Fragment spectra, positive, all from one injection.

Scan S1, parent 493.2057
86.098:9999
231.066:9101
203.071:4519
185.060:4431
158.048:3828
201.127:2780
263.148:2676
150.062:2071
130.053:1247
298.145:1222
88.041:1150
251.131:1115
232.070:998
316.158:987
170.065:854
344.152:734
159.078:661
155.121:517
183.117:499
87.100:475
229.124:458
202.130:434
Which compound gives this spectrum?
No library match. No formula scored well. Low-mass fragments fit 88.041 C3H6NO2+, 86.098 C5H12N+. RT 2.6 min.

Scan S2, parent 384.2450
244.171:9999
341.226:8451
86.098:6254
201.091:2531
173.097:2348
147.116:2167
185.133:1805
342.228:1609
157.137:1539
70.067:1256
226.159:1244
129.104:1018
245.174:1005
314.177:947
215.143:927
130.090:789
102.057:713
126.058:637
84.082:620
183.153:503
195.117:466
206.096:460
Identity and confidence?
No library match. No formula scored well. Low-mass fragments fit 102.057 C4H8NO2+, 86.098 C5H12N+, 84.082 C5H10N+, 70.067 C4H8N+. RT 2.6 min.

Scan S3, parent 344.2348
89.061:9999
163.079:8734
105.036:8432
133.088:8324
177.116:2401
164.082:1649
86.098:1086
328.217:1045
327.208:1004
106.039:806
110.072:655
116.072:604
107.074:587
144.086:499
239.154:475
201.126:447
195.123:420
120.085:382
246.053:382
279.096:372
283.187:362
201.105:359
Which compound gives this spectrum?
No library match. No formula scored well. Precursor loses NH3 to 327.208. Low-mass fragments fit 116.072 C5H10NO2+, 89.061 C4H9O2+, 86.098 C5H12N+. RT 2.6 min.

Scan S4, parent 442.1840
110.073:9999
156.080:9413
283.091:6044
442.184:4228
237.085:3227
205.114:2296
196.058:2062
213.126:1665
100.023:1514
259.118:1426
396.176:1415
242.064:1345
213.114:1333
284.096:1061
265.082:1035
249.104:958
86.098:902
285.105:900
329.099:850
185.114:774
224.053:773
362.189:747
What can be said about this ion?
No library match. Formula candidates: C20H32N3O4S2+ 0.18; C23H28N3O4S+ 0.17. Low-mass fragments fit 86.098 C5H12N+. RT 2.7 min.

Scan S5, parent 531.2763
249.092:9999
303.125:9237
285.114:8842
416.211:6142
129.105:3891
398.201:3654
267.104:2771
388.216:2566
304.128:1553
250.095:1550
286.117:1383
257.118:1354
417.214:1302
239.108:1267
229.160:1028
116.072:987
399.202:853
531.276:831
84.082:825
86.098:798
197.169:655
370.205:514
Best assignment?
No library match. No formula scored well. Low-mass fragments fit 116.072 C5H10NO2+, 86.098 C5H12N+, 84.082 C5H10N+. RT 2.8 min.

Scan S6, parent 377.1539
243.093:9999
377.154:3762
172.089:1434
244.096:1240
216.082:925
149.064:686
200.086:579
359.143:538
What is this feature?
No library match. Formula candidates: C19H25N2O4S+ 0.43. RT 2.8 min.

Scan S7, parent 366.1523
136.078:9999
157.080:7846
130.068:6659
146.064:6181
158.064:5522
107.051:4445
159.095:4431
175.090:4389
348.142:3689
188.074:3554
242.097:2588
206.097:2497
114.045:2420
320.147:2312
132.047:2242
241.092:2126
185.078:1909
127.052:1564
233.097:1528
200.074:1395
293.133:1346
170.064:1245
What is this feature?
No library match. No formula scored well. Precursor loses H2O to 348.142, CH2O2 to 320.147. RT 2.8 min.

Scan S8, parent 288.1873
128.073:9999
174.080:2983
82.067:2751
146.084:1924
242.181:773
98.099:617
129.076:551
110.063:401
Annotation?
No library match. No formula scored well. Low-mass fragments fit 98.099 C6H12N+, 82.067 C5H8N+. RT 2.9 min.

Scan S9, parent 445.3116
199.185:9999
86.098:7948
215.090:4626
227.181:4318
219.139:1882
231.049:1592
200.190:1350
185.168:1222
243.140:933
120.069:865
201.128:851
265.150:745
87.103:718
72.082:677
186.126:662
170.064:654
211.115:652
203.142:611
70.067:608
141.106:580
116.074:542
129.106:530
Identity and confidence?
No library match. No formula scored well. Low-mass fragments fit 86.098 C5H12N+, 72.082 C4H10N+, 70.067 C4H8N+. RT 2.9 min.

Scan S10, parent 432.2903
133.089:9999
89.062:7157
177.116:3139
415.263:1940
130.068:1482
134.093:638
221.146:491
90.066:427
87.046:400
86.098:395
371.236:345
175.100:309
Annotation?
Tentative composition C24H38N3O4+. This scan alone may not settle the call. RT 3.0 min.
Annotated peaks: m/z 87.046 C4H7O2+ | m/z 415.263 C24H35N2O4+

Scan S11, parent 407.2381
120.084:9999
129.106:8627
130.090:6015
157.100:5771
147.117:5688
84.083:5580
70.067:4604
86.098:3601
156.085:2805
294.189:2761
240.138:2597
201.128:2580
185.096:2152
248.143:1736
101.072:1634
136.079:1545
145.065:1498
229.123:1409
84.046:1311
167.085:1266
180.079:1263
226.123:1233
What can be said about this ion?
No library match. No formula scored well. Low-mass fragments fit 101.072 C4H9N2O+, 86.098 C5H12N+, 84.083 C5H10N+, 84.046 C4H6NO+. RT 3.0 min.

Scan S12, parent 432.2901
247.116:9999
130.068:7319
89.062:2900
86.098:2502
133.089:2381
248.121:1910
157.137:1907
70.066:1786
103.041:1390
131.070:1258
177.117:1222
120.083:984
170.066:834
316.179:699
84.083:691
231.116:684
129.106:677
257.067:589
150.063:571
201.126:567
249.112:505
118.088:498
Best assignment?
Tentative composition C24H38N3O4+. This scan alone may not settle the call. Some main peaks are unassigned, so the spectrum may be mixed. RT 3.0 min.

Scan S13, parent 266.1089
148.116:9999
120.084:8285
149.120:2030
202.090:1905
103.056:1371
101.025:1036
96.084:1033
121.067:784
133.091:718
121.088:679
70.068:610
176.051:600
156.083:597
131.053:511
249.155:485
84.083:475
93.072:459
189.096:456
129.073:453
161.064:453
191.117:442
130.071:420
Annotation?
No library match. Formula candidates: C10H20NO5S+ 0.10. RT 3.1 min.

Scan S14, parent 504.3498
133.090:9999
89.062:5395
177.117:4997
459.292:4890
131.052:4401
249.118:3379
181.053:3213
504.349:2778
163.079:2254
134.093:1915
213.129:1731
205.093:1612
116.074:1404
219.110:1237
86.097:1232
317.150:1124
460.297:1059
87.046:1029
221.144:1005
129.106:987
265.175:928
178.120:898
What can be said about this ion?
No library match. No formula scored well. Precursor loses C2H7N to 459.292. Low-mass fragments fit 89.062 C4H9O2+, 87.046 C4H7O2+, 86.097 C5H12N+. RT 3.1 min.

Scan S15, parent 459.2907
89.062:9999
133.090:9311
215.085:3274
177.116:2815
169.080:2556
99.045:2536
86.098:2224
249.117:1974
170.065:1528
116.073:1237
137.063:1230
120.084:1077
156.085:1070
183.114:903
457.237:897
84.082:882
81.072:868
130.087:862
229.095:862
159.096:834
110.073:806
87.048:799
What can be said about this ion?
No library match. Formula candidates: C23H43N2O5S+ 0.10. Low-mass fragments fit 89.062 C4H9O2+, 86.098 C5H12N+, 84.082 C5H10N+, 81.072 C6H9+. RT 3.1 min.

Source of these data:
Sample origin: Homo sapiens
Mass spectrometer: maXis
Preparation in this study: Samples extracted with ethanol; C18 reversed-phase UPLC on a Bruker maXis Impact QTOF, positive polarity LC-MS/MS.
Clinical group: healthy late preterm infant
Material: feces
Method: C18 RP-UPLC maXis Impact positive mode
